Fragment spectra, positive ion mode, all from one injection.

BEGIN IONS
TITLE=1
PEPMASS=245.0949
57.0538 1
78.9444 2
86.0285 2
100.0755 6 C5H10NO+ (loss of C5H7NO2S)
101.0789 3
125.0706 20 C6H9N2O+ (loss of C4H8O2S)
135.0905 2
151.1968 2
153.0653 6 C7H9N2O2+ (loss of C3H8OS)
153.1015 2
155.0781 2
179.1387 2
179.1743 3
179.1829 2
179.8524 2
181.0966 100 C9H13N2O2+ (loss of CH4OS)
191.9417 2
227.0843 4 C10H15N2O2S+ (loss of H2O)
227.1283 2
245.0946 12 precursor
END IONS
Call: [M+H]+ of C10H16N2O3S; a weak lead is Cyclo(L-Pro-OMet), C[S+]([O-])CCC1NC(=O)C2CCCN2C1=O or something close to it. Class: Carboxylic acids and derivatives. Eluted at 3.3 min.
Candidates for C10H16N2O3S [M+H]+, with the chance of each: Cyclo(L-Pro-OMet), C[S+]([O-])CCC1NC(=O)C2CCCN2C1=O, p=0.60 | none of these, p=0.40

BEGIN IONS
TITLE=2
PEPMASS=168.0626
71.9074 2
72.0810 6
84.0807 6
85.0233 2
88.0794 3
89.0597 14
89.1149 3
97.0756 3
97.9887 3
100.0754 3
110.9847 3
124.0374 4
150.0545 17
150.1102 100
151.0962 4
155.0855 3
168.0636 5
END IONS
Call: Fragments with one fitting formula: 89.0597 C4H9O2+, 84.0807 C5H10N+, 72.0810 C4H10N+. Eluted at 2.6 min.

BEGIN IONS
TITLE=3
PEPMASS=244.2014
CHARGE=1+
70.8912 5
72.0812 5 C4H10N+ (loss of C8H16N2O2)
75.9891 7
92.8957 5
94.0991 5
100.0755 40 C5H10NO+ (loss of C7H16N2O)
114.0910 100 C6H12NO+ (loss of C6H14N2O)
124.0581 7
131.1182 7 C6H15N2O+ (loss of C6H11NO)
151.0238 5
166.0357 5
169.2125 5
179.1444 6
179.1520 9
179.1606 5
182.1644 5 C10H20N3+ (loss of C2H6O2)
244.2014 90 precursor
END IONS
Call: Tentative composition C12H26N3O2+. Eluted at 3.9 min.

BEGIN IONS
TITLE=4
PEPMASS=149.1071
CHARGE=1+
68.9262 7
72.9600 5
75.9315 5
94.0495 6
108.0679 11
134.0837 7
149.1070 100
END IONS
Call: Ion C9H13N2+, likely [M+H]+ of C9H12N2; structure open. Eluted at 3.3 min.

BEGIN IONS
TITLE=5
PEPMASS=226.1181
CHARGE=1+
65.9130 3
70.0655 56 C4H8N+ (loss of C6H8N2O3)
72.0911 3
76.9661 2
84.0446 5 C4H6NO+ (loss of C6H10N2O2)
84.0811 3
86.0967 9 C5H12N+ (loss of C5H4N2O3)
103.1203 3
110.0752 3
124.0600 3
125.0892 2
150.0545 5 C8H8NO2+ (loss of C2H8N2O)
155.0853 4
158.1471 2
166.0862 8 C9H12NO2+ (loss of CH4N2O)
168.0652 13 C8H10NO3+ (loss of C2H6N2)
179.1317 4
181.0966 28 C9H13N2O2+ (loss of CH3NO)
190.1073 3
194.1284 5
208.0966 23
209.0916 100 C10H13N2O3+ (loss of NH3)
END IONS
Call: Ion C10H16N3O3+, likely [M+H]+ of C10H15N3O3; structure open. Class: Carboxylic acids and derivatives. Eluted at 4.0 min.
Candidates for C10H15N3O3 [M+H]+, with the chance of each: 5-oxo-N-(pyrrolidine-2-carbonyl)pyrrolidine-2-carboxamide, O=C1CCC(C(=O)NC(=O)C2CCCN2)N1, p=0.14 | NC(=O)CCC1NC(=O)C2CCCN2C1=O (in silico), p=0.03 | none of these, p=0.83

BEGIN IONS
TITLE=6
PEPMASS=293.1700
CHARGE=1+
75.9973 9
94.0590 6
112.0089 6
114.0910 22 C6H12NO+ (loss of C6H13NO5)
123.8572 7
131.1174 9 C6H15N2O+ (loss of C6H10O5)
134.0808 9 C5H12NO3+ (loss of C7H13NO3)
179.8728 8
195.9014 7
229.1182 35 C10H17N2O4+ (loss of C2H8O2)
261.1443 57 C11H21N2O5+ (loss of CH4O)
293.1700 100 precursor
END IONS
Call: Tentative composition C12H25N2O6+. Eluted at 3.7 min.
Candidates for C12H24N2O6 [M+H]+, with the chance of each: N,N'-bis(2,2-dimethoxyethyl)-N,N'-dimethyloxamide, COC(CN(C)C(=O)C(=O)N(C)CC(OC)OC)OC, p=0.20 | NCCCCCC(=O)NC1OC(CO)C(O)C(O)C1O, p=0.04 | none of these, p=0.76

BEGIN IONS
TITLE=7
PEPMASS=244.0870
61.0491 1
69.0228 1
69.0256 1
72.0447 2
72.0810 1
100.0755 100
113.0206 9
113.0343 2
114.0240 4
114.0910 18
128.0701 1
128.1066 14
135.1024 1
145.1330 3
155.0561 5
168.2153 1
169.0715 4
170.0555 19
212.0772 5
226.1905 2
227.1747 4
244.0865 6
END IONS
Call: No confident match or formula. Eluted at 3.5 min.

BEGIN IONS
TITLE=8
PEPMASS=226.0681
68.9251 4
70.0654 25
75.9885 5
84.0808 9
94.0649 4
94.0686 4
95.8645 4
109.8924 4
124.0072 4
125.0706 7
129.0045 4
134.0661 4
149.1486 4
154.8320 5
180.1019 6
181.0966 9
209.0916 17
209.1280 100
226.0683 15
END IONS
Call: The ion is C8H13NNaO5+. This ion alone may not settle the call. Much of the strong signal is not assigned to this ion. Eluted at 2.6 min.

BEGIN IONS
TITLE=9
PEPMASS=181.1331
61.9994 3
68.9242 4
70.0655 10 C4H8N+ (loss of C6H9NO)
78.0409 3
84.0808 10 C5H10N+ (loss of C5H7NO)
124.0208 3
124.0365 6
125.1386 3
153.1380 31 C9H17N2+ (loss of CO)
163.0859 8
179.1381 4
179.1537 3
179.1873 5
181.1330 100 precursor
END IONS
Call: Tentative composition C10H17N2O+. The call may need more than this one scan. Eluted at 2.8 min.
Candidates for C10H16N2O [M+H]+, with the chance of each: Smipine, O=CN1CCCCC1C1=NCCC1, p=0.06 | O=C1C2CCCN2CC2CCCN12 (in silico), p=0.05 | none of these, p=0.89

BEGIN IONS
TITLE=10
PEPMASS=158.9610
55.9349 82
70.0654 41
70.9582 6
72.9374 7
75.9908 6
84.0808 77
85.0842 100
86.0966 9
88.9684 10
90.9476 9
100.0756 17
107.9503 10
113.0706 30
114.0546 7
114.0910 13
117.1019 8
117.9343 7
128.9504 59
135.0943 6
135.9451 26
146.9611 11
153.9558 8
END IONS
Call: Mass differences fit CH2O to 128.9504. Eluted at 3.3 min.

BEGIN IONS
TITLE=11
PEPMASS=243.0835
100.0756 14
112.8934 5
113.0206 100 C3H6NaO3+ (loss of C6H10O3)
169.1329 6
179.8654 5
186.0956 5
198.9473 5
201.7686 6
222.9433 8
222.9558 13
243.0837 33 precursor
END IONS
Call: Tentative composition C9H16NaO6+. Eluted at 3.4 min.
Candidates for C9H16O6 [M+Na]+, with the chance of each: ascr#5, CC1OC(OCCC(=O)O)C(O)CC1O, p=0.27 | none of these, p=0.73

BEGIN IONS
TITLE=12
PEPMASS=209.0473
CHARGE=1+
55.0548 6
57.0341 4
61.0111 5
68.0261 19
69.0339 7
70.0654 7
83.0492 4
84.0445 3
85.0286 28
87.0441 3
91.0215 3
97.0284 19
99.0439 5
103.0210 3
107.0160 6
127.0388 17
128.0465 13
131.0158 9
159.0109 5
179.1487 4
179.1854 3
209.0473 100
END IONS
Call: Fragments with one fitting formula: 99.0439 C5H7O2+, 87.0441 C4H7O2+, 85.0286 C4H5O2+, 83.0492 C5H7O+, 70.0654 C4H8N+. Possible markers: 70.0654 (proline immonium). Eluted at 2.9 min.

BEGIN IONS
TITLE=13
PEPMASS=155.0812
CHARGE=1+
57.0703 2
59.0496 2
67.0547 2
69.0702 2
70.0654 22 C4H8N+ (loss of C3H3NO2)
81.0449 73 C4H5N2+ (loss of C3H6O2)
82.0653 5 C5H8N+ (loss of C2H3NO2)
84.0808 3
94.0768 2
95.0856 2
99.0552 2
99.0915 3 C5H11N2+ (loss of C2O2)
109.1009 2
113.0340 3
124.0317 2
127.0499 6 C5H7N2O2+ (loss of C2H4)
127.0863 14 C6H11N2O+ (loss of CO)
135.0907 2
137.1069 23
139.8398 1
141.0656 8 C6H9N2O2+ (loss of CH2)
155.0811 100 precursor
END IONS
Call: [M+H]+ of C7H10N2O2; a weak lead is Cyclo-prolylglycine, O=C1NCC(=O)N2CCCC12 or something close to it. Eluted at 2.8 min.
Candidates for C7H10N2O2 [M+H]+, with the chance of each: Cyclo-prolylglycine, O=C1NCC(=O)N2CCCC12, p=0.69 | 6,7,8,8a-tetrahydro-4H-pyrrolo[1,2-a]pyrazine-1,3-dione, O=C1CN2CCCC2C(=O)N1, p=0.05 | 3-propylidenepiperazine-2,5-dione, CCC=C1NC(=O)CNC1=O, p=0.04 | none of these, p=0.22

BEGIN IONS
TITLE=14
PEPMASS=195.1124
50.9508 4
60.0210 4
70.9252 5
75.9931 6
124.9585 5
125.0707 19 C6H9N2O+ (loss of C4H6O)
135.0996 6
145.0928 4
149.1072 8 C9H13N2+ (loss of CH2O2)
149.8748 5
177.1018 100 C10H13N2O+ (loss of H2O)
179.1924 5
195.1124 59 precursor
END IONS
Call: Ion C10H15N2O2+, likely [M+H]+ of C10H14N2O2; structure open. Eluted at 2.5 min.

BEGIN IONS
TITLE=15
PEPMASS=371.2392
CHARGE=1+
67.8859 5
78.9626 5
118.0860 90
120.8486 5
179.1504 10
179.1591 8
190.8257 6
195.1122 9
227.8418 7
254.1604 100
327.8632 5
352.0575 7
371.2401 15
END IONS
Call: Fragments with one fitting formula: 118.0860 C5H12NO2+. Eluted at 3.8 min.

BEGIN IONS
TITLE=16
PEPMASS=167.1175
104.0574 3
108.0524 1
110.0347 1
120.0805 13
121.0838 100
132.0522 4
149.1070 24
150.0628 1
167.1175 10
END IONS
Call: Ion C9H15N2O+, likely [M+H]+ of C9H14N2O; structure open. Much of the strong signal is not assigned to this ion. Eluted at 3.7 min.

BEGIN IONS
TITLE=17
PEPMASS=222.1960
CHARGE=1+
81.0521 4
86.0965 21 C5H12N+ (loss of C8H12N2)
101.0190 4
123.9904 4
126.8463 4
137.1070 49 C8H13N2+ (loss of C5H11N)
155.0811 6
155.9916 4
179.1508 4
179.2008 9
222.1959 100 precursor
END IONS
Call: Ion C13H24N3+, likely [M+H]+ of C13H23N3; structure open. A better scan would help confirm this. Eluted at 2.5 min.

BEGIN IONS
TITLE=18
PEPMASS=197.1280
55.8953 5
58.0656 17 C3H8N+ (loss of C7H9NO2)
75.9934 8
95.9005 6
112.0753 9 C6H10NO+ (loss of C4H7NO)
124.1100 6
124.1245 8
127.0861 15 C6H11N2O+ (loss of C4H6O)
153.1019 11 C8H13N2O+ (loss of C2H4O)
179.1175 100 C10H15N2O+ (loss of H2O)
179.1669 8
179.2090 7
179.8630 8
189.8934 7
197.1280 77 precursor
END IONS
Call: Ion C10H17N2O2+, likely [M+H]+ of C10H16N2O2; structure open. Eluted at 2.5 min.

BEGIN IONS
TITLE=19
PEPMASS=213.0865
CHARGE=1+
70.0654 6 C4H8N+ (loss of C5H5NO4)
70.9157 3
73.8876 4
86.0965 4
94.0814 4
94.0854 4
124.0272 6
124.0326 5
125.0706 50 C6H9N2O+ (loss of C3H4O3)
148.1420 4
153.0658 19 C7H9N2O2+ (loss of C2H4O2)
179.1692 9
179.1777 6
179.8594 5
184.1507 4
195.0760 100 C9H11N2O3+ (loss of H2O)
END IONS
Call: [M+H]+ of C9H12N2O4; a weak lead is O=C(O)CC1NC(=O)C2CCCN2C1=O or something close to it. Eluted at 2.8 min.
Candidates for C9H12N2O4 [M+H]+, with the chance of each: O=C(O)CC1NC(=O)C2CCCN2C1=O, p=0.55 | none of these, p=0.45

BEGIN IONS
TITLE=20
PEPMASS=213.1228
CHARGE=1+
62.9906 10
70.0655 12 C4H8N+ (loss of C6H9NO3)
75.9971 12
83.9225 11
84.0809 18 C5H10N+ (loss of C5H7NO3)
86.0965 16 C5H12N+ (loss of C5H5NO3)
96.0807 23 C6H10N+ (loss of C4H7NO3)
99.0915 75 C5H11N2+ (loss of C5H6O3)
124.0529 17
124.0579 11
135.1065 13
143.1176 35 C7H15N2O+ (loss of C3H2O2)
153.1019 62 C8H13N2O+ (loss of C2H4O2)
165.1020 16 C9H13N2O+ (loss of CH4O2)
167.1176 77 C9H15N2O+ (loss of CH2O2)
179.1216 11
179.1573 18
183.1124 84 C9H15N2O2+ (loss of CH2O)
197.1279 100
END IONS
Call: The ion is C10H17N2O3+. Eluted at 3.8 min.

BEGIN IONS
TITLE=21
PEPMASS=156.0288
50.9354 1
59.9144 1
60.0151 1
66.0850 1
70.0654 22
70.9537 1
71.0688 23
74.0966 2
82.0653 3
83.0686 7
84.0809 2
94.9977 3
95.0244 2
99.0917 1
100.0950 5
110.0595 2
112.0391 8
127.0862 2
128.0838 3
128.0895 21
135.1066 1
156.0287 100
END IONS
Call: Tentative composition C6H6NO4+. Eluted at 2.5 min.

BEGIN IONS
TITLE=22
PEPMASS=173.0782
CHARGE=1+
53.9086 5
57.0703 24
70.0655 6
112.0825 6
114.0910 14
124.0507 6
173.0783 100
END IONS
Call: No confident match or formula. Eluted at 3.0 min.

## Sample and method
Study design: Untargeted comparative metabolomics of C. elegans wild type and hacl-1 alpha-oxidation mutants, including citronellic acid supplementation and cyclopropane-lipid-deficient bacterial diet. These runs are pooled samples used for MS/MS acquisition.
Run type: pooled QC
Method: positive ionization, MS/MS, C18 HPLC-HRMS
Dataset: Comparative metabolomics with Metaboseek reveals functions of peroxisomal alpha-oxidation in C. elegans
